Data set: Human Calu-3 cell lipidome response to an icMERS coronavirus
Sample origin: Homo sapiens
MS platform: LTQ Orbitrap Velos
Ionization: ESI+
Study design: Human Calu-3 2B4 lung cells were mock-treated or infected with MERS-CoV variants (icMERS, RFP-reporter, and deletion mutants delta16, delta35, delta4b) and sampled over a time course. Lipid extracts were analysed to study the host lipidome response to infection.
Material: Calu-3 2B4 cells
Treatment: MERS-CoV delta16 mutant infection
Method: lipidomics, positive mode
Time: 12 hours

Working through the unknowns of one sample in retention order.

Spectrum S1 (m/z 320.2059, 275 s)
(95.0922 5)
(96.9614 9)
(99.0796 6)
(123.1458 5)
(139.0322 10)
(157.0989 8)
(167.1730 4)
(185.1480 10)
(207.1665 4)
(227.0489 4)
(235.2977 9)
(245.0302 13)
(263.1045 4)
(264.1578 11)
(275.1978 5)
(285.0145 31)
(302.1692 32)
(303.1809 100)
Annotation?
Ion formula probably C15H30NO6+. This scan alone may not settle the call.

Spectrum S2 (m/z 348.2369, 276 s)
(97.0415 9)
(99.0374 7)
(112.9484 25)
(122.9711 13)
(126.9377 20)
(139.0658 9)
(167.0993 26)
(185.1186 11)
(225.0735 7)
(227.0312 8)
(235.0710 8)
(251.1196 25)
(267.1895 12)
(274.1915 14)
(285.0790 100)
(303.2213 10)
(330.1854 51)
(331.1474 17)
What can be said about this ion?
Ion formula probably C17H34NO6+. This scan alone may not settle the call. Some main peaks are unassigned, so the spectrum may be mixed.

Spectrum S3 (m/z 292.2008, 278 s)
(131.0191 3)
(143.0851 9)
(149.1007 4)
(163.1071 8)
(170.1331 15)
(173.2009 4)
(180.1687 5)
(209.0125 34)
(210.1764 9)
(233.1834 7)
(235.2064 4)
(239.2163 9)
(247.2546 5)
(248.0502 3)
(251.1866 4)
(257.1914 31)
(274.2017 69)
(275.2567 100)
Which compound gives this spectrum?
Ion formula probably C16H26N3O2+. This scan alone may not settle the call.

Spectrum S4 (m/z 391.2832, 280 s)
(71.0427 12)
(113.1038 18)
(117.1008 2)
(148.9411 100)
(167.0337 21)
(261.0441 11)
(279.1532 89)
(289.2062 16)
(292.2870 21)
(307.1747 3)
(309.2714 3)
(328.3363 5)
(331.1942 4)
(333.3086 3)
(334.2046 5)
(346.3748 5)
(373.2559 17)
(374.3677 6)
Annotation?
Likely formula C24H38O4 ([M+H]+, ion C24H39O4+). Some main peaks are unassigned, so the spectrum may be mixed.

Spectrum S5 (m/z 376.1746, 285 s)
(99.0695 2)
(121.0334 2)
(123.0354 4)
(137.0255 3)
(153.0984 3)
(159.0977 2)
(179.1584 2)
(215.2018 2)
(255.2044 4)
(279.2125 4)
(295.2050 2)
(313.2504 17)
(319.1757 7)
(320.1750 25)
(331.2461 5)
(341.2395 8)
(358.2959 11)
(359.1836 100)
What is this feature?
Ion formula probably C20H26NO6+. This scan alone may not settle the call. Some main peaks are unassigned, so the spectrum may be mixed.

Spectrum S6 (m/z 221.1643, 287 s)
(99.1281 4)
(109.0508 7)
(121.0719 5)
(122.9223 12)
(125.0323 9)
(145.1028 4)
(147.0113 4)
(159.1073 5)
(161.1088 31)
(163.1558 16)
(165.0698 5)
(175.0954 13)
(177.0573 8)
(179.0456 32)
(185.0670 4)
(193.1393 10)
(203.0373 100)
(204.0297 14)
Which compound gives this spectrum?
Ion formula probably C13H21N2O+. This scan alone may not settle the call. Some main peaks are unassigned, so the spectrum may be mixed.

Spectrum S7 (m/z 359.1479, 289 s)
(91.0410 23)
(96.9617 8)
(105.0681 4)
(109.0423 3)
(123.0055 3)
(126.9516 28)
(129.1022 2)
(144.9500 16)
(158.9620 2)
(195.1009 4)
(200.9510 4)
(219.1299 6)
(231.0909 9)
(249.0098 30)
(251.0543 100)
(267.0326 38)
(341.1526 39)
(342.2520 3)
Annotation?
Ion formula probably C20H23O6+. Some main peaks are unassigned, so the spectrum may be mixed.

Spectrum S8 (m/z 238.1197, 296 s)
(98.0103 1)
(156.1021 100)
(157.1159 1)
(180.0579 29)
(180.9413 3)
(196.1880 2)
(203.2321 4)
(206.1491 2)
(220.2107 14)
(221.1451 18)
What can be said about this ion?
Low-mass fragments fit 156.1021 C8H14NO2+. Candidate ion formulas, none certain: C9H21NO4P+, score 0.12.

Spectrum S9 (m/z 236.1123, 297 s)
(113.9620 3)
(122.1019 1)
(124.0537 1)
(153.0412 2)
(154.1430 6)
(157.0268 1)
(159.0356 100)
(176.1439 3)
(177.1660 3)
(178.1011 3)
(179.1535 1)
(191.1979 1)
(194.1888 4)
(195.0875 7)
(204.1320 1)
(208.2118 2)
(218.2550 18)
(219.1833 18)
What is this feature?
Ion formula probably C9H18NO6+. This scan alone may not settle the call. Some main peaks are unassigned, so the spectrum may be mixed.

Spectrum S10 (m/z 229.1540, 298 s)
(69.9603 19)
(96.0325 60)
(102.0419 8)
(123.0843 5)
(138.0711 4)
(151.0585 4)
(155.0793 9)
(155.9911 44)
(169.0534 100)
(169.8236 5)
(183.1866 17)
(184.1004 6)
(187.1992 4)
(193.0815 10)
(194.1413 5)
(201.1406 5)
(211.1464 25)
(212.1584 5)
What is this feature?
Composition C11H21N2O3+; not identified further. This scan alone may not settle the call. Some main peaks are unassigned, so the spectrum may be mixed.

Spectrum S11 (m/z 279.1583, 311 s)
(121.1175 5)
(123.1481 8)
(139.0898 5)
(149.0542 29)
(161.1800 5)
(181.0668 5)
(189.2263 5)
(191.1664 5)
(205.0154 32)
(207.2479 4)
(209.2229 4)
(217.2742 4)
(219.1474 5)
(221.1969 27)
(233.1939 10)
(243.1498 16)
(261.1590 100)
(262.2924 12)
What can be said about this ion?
Composition C16H23O4+; not identified further. This scan alone may not settle the call. Some main peaks are unassigned, so the spectrum may be mixed.

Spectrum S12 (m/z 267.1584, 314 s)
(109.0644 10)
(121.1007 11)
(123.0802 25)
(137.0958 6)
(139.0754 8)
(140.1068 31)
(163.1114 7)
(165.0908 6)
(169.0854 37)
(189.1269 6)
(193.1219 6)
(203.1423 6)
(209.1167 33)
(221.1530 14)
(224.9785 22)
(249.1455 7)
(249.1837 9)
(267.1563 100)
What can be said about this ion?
Mass differences fit CH2O2 to 221.1530, CH2O2 + H2O to 203.1423, C6H10O4 to 121.1007. Low-mass fragments fit 163.1114 C11H15O+, 139.0754 C8H11O2+, 137.0958 C9H13O+, 123.0802 C8H11O+, 121.1007 C9H13+, 109.0644 C7H9O+.

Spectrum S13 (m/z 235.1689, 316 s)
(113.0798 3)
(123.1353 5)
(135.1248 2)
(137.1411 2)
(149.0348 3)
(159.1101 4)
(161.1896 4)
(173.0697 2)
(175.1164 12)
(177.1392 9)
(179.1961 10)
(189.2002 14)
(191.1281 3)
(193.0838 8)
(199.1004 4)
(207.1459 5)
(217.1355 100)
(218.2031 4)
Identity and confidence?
Ion formula probably C15H23O2+. This scan alone may not settle the call. Some main peaks are unassigned, so the spectrum may be mixed.

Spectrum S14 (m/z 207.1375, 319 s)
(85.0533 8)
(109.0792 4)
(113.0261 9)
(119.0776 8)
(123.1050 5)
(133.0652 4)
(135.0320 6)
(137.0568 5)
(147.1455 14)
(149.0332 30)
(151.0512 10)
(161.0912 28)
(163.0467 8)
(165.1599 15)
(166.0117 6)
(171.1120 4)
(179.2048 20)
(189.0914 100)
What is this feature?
Composition C13H19O2+; not identified further. This scan alone may not settle the call. Some main peaks are unassigned, so the spectrum may be mixed.

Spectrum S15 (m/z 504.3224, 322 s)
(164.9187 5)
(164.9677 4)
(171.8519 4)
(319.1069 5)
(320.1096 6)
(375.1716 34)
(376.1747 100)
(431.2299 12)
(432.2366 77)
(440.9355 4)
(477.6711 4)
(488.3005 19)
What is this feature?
Ion formula probably C29H47NO4P+. Another ion of the same compound would help confirm this. Some main peaks are unassigned, so the spectrum may be mixed.

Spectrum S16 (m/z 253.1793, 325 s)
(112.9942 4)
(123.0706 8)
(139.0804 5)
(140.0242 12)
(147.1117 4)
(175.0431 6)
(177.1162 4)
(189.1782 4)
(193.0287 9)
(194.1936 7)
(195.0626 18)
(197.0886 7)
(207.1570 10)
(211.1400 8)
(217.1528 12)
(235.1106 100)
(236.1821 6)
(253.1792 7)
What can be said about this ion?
Composition C15H25O3+; not identified further. This scan alone may not settle the call. Some main peaks are unassigned, so the spectrum may be mixed.

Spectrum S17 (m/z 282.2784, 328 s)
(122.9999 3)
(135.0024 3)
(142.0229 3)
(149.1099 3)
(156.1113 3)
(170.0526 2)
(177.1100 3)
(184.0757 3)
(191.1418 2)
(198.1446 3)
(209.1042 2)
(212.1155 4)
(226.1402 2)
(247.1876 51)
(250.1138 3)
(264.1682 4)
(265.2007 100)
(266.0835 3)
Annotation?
Ion formula probably C18H36NO+. This scan alone may not settle the call. Some main peaks are unassigned, so the spectrum may be mixed.

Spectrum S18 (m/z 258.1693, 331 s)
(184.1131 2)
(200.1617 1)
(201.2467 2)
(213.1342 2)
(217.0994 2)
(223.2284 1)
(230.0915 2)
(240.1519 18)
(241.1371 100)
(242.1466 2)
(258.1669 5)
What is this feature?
Composition C13H24NO4+; not identified further. This scan alone may not settle the call. Some main peaks are unassigned, so the spectrum may be mixed.

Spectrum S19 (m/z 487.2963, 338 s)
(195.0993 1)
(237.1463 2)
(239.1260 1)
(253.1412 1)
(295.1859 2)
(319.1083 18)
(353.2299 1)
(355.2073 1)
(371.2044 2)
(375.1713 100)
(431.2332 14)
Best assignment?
[M+H]+ of C29H43O4P; best candidate, uncertain: CC(C)(C)c1cc2c(c(C(C)(C)C)c1)OP(=O)(O)Oc1c(cc(C(C)(C)C)cc1C(C)(C)C)C2.
Peaks: 319.1083 = C17H20O4P+; 375.1713 = C21H28O4P+; 431.2332 = C25H36O4P+ (C4H8 lost)
Candidates for C29H43O4P [M+H]+, with the chance of each: CC(C)(C)c1cc2c(c(C(C)(C)C)c1)OP(=O)(O)Oc1c(cc(C(C)(C)C)cc1C(C)(C)C)C2 (0.52); none of these (0.48)

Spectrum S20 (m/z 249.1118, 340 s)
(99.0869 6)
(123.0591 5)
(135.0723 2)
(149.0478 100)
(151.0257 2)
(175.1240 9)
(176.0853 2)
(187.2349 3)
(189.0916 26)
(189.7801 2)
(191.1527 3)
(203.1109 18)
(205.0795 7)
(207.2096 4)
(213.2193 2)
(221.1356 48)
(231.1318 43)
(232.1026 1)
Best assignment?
Composition C14H17O4+; not identified further. This scan alone may not settle the call. Some main peaks are unassigned, so the spectrum may be mixed.

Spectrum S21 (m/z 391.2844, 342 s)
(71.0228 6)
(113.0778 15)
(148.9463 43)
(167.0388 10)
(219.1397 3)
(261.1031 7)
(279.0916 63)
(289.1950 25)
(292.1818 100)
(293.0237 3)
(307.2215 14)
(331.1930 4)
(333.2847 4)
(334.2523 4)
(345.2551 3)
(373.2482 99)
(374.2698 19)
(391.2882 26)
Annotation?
Ion formula probably C24H39O4+. This scan alone may not settle the call. Some main peaks are unassigned, so the spectrum may be mixed.

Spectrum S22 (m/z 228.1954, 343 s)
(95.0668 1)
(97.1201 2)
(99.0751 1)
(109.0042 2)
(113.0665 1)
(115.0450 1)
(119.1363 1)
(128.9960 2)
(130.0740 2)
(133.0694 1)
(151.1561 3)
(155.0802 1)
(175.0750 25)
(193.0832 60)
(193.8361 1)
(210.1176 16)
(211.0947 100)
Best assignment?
Ion formula probably C13H26NO2+. This scan alone may not settle the call. Some main peaks are unassigned, so the spectrum may be mixed.

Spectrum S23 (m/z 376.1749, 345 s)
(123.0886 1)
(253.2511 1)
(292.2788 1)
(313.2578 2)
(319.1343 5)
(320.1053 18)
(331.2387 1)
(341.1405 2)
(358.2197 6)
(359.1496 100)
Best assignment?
Ion formula probably C20H26NO6+. This scan alone may not settle the call.
Peaks: 359.1496 = C20H23O6+ (NH3 lost)

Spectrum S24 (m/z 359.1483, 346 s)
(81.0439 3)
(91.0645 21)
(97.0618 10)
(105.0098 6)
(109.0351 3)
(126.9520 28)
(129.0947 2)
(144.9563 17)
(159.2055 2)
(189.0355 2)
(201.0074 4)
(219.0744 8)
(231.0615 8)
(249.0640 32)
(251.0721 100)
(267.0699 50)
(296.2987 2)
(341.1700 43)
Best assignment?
Ion formula probably C20H23O6+. This scan alone may not settle the call. Some main peaks are unassigned, so the spectrum may be mixed.

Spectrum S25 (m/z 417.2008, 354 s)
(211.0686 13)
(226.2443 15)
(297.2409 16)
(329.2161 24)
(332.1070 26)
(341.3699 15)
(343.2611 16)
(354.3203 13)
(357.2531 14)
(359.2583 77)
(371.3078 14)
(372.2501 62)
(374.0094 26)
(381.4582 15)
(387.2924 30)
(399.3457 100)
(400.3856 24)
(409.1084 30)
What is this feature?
Ion formula probably C22H29N2O6+. Another ion of the same compound would help confirm this. Some main peaks are unassigned, so the spectrum may be mixed.
